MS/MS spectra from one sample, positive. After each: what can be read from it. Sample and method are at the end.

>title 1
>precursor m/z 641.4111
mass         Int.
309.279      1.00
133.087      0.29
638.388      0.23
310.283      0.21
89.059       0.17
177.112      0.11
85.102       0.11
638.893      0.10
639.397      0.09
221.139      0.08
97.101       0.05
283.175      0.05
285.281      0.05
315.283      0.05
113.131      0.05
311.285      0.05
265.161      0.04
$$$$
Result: Small ions: 97.101 C7H13+, 89.059 C4H9O2+. Possible markers: 89.059 (polyethylene glycol unit). Formula: undetermined. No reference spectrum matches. Retention time: 419 s.

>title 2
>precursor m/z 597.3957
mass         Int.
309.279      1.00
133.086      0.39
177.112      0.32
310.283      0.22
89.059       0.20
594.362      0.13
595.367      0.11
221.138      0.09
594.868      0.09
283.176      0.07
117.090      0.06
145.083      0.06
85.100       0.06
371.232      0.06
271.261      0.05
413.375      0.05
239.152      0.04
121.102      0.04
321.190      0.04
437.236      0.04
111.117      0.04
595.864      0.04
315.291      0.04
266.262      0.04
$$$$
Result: Small ions: 133.086 C6H13O3+, 89.059 C4H9O2+, 85.100 C6H13+. Possible markers: 133.086 (polyethylene glycol unit), 89.059 (polyethylene glycol unit). Formula: undetermined. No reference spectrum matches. Retention time: 421 s.

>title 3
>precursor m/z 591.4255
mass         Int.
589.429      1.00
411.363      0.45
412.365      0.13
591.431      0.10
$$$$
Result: C35H59O7+; most likely C35H58O7 as [M+H]+. No structure assigned. Some main peaks are unassigned, so the spectrum may be mixed. Retention time: 421 s.

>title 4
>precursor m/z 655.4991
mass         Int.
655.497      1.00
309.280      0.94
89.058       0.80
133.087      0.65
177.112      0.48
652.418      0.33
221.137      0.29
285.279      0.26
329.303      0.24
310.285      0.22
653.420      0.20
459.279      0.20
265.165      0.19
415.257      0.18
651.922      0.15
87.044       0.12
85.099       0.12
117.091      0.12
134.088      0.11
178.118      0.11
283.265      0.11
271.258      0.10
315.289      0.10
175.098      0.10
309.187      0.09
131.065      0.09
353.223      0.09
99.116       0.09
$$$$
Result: Best ion formula, uncertain: C34H71O11+. A better scan would help confirm this. Retention time: 422 s.

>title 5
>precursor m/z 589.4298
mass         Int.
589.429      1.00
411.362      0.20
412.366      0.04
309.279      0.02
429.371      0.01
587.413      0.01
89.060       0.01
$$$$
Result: Best ion formula, uncertain: C30H62NaO9+. This ion alone may not settle the call. Retention time: 423 s.

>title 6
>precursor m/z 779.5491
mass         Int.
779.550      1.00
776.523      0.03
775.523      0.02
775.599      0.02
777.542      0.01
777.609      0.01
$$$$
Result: Best ion formula, uncertain: C39H80NaO13+. This ion alone may not settle the call. Retention time: 423 s.

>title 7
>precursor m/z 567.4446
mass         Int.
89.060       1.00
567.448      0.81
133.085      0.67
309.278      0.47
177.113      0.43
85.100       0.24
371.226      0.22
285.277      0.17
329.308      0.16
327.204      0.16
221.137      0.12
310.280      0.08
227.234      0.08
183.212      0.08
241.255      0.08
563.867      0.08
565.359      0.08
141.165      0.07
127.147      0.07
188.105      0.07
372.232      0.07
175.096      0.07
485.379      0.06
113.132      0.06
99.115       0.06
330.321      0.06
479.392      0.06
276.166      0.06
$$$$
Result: C30H63O9+; most likely C30H62O9 as [M+H]+. No structure assigned. A better scan would help confirm this. Retention time: 424 s.
Chance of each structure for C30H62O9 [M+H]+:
- CCCCCCCCCCCCCCOCCOCCOCCOCCOCCOCCOCCOCCO 0.32
- not listed 0.68
Annotated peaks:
- 85.100: C6H13+
- 89.060: C4H9O2+
- 113.132: C8H17+
- 127.147: C9H19+
- 133.085: C6H13O3+
- 175.096: C8H15O4+
- 221.137: C10H21O5+
- 285.277: C18H37O2+
- 309.278: C20H37O2+
- 371.226: C16H35O9+
- 479.392: C26H55O7+ loss of C4H8O2
- 567.448: C30H63O9+ precursor

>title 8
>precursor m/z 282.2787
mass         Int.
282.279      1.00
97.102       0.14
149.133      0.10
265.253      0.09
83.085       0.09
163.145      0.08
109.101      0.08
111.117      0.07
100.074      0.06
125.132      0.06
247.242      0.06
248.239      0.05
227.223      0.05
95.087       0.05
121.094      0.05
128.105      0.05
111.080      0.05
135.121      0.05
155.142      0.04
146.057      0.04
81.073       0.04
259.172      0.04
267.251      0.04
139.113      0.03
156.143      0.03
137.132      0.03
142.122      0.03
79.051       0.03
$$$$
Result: Ion formula C18H36NO+; adduct and structure open. Retention time: 424 s.

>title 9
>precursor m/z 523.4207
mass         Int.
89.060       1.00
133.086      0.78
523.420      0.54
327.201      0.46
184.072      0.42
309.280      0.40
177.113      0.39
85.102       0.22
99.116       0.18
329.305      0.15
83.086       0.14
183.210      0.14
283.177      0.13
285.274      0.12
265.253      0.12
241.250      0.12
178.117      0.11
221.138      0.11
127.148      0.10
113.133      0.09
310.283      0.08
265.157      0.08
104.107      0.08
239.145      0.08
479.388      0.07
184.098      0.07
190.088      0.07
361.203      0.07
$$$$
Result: Small ions: 133.086 C6H13O3+, 127.148 C9H19+, 113.133 C8H17+, 104.107 C5H14NO+, 89.060 C4H9O2+, 83.086 C6H11+. Possible markers: 133.086 (polyethylene glycol unit), 89.060 (polyethylene glycol unit). Candidate ion formulas, none certain: C28H59O8+ 0.43. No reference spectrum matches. Retention time: 425 s.

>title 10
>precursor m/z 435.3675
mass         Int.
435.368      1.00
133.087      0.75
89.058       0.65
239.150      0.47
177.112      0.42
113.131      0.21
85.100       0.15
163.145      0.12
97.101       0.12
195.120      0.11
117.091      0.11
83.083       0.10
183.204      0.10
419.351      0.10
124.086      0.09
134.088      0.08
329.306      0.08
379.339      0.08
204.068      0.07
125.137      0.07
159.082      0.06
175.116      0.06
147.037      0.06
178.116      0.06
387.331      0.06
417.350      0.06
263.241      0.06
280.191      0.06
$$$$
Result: Ion formula C24H51O6+; adduct and structure open. A better scan would help confirm this. Retention time: 428 s.

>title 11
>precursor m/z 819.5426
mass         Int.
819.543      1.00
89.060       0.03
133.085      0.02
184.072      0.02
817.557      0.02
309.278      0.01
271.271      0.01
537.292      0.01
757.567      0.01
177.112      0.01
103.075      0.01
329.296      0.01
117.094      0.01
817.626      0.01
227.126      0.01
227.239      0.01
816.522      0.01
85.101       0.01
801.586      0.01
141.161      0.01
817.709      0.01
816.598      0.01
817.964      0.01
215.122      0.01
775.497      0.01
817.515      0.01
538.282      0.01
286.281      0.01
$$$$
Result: Small ions: 133.085 C6H13O3+, 89.060 C4H9O2+, 85.101 C6H13+. Possible markers: 133.085 (polyethylene glycol unit), 89.060 (polyethylene glycol unit). Formula: undetermined. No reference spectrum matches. Retention time: 428 s.

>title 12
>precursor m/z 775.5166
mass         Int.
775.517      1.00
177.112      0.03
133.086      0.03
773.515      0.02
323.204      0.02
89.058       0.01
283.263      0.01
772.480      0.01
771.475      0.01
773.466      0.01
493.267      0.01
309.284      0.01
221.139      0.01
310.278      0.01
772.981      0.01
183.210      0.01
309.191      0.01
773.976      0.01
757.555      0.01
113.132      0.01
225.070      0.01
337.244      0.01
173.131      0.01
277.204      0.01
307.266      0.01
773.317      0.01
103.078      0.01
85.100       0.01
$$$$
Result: Small ions: 173.131 C13H17+, 133.086 C6H13O3+, 113.132 C8H17+. Possible markers: 133.086 (polyethylene glycol unit). Formula: undetermined. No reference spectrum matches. Retention time: 430 s.

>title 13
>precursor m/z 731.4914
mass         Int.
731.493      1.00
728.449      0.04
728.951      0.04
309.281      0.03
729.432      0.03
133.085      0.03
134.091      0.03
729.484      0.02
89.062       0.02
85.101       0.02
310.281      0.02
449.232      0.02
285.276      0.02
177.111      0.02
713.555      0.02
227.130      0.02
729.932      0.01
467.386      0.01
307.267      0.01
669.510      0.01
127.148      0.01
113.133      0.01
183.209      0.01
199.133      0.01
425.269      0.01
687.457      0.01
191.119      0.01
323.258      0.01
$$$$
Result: Small ions: 127.148 C9H19+, 85.101 C6H13+. Formula: undetermined. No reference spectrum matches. Retention time: 431 s.

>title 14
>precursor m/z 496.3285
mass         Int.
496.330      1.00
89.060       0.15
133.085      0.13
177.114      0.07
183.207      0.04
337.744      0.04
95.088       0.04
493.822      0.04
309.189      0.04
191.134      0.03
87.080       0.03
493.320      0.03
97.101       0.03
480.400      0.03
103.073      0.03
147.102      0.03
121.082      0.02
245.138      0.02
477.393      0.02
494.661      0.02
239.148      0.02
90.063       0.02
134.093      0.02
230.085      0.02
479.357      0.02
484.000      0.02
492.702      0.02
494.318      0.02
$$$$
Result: Small ions: 147.102 C7H15O3+, 97.101 C7H13+, 89.060 C4H9O2+, 87.080 C5H11O+. Possible markers: 89.060 (polyethylene glycol unit). Candidate ion formulas, none certain: C27H46NO7+ 0.11. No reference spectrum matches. Retention time: 431 s.

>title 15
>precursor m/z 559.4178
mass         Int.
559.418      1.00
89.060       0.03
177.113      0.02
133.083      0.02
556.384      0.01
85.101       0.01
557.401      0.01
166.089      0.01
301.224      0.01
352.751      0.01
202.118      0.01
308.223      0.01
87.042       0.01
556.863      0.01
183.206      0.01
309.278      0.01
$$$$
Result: Best ion formula, uncertain: C29H60NaO8+. A better scan would help confirm this. Retention time: 433 s.

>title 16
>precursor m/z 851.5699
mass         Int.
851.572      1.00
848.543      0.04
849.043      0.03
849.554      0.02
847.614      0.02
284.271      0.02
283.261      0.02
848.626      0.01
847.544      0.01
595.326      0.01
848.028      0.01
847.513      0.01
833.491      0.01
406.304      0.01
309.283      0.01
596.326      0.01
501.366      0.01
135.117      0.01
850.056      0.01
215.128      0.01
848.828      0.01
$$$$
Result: Best ion formula, uncertain: C42H84NaO15+. This ion alone may not settle the call. Retention time: 433 s.

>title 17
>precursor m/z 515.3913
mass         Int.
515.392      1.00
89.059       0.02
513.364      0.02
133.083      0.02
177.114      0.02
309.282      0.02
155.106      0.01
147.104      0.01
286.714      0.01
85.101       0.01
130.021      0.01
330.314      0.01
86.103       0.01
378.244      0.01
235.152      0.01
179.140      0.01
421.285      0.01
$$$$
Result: Best ion formula, uncertain: C27H56NaO7+. A better scan would help confirm this. Retention time: 437 s.

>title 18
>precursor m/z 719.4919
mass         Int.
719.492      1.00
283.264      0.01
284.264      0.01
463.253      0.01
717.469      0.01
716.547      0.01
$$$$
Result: Best ion formula, uncertain: C36H72NaO12+. A better scan would help confirm this. Retention time: 438 s.

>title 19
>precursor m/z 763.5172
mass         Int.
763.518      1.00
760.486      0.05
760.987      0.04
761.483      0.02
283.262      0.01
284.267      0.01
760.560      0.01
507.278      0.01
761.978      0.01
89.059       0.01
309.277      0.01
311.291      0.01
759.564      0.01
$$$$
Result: Best ion formula, uncertain: C38H76NaO13+. Retention time: 438 s.
